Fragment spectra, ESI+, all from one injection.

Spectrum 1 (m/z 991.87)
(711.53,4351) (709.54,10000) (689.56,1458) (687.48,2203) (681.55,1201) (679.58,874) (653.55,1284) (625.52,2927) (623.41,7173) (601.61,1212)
Ion formula probably C65H115O6+. A better scan would help confirm this. Elutes at 1815 s.

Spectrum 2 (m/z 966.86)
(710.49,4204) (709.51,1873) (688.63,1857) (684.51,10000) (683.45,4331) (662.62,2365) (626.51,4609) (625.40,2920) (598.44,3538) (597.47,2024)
Ion formula probably C63H113O6+. The selected precursor is its M+1 isotope peak. Elutes at 1826 s.

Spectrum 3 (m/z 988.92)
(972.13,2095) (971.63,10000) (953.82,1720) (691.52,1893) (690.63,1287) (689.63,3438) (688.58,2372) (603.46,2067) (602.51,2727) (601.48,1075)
Ion formula probably C63H122NO6+. Elutes at 1831 s.

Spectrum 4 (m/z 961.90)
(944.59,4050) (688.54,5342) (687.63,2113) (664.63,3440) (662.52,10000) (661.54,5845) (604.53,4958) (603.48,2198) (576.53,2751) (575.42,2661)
Ion formula probably C61H118NO6+. The selected precursor is its M+1 isotope peak. Elutes at 1833 s.

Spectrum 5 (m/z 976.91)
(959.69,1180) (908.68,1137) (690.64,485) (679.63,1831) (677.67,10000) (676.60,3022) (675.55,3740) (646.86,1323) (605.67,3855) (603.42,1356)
Ion formula probably C62H120NO6+. The selected precursor is its M+2 isotope peak. Estimated probability 0.55. Elutes at 1839 s.

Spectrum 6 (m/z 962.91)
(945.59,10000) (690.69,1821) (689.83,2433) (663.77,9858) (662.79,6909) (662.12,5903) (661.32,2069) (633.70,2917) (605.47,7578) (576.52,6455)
Ion formula probably C61H120NO6+. A better scan would help confirm this. Elutes at 1840 s.

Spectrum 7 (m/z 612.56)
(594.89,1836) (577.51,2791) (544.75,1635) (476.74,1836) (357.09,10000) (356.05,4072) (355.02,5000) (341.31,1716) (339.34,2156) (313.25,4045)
Ion formula probably C37H74NO5+. Elutes at 1842 s.

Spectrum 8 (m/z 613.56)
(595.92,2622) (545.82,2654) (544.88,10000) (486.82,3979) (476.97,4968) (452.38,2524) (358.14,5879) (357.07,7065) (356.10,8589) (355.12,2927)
Ion formula probably C37H74NO5+. The selected precursor is its M+1 isotope peak. Elutes at 1861 s.

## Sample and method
Organism or sample type: Mus musculus
Acquired on: LTQ-FT Thermo Scientific
Material: hepatocyte lipid droplets
Treatment: fed normal chow diet
Genotype: wild type
Method: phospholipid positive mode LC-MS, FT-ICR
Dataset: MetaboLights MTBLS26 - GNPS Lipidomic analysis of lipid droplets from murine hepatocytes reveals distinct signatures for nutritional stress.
Tags: murine
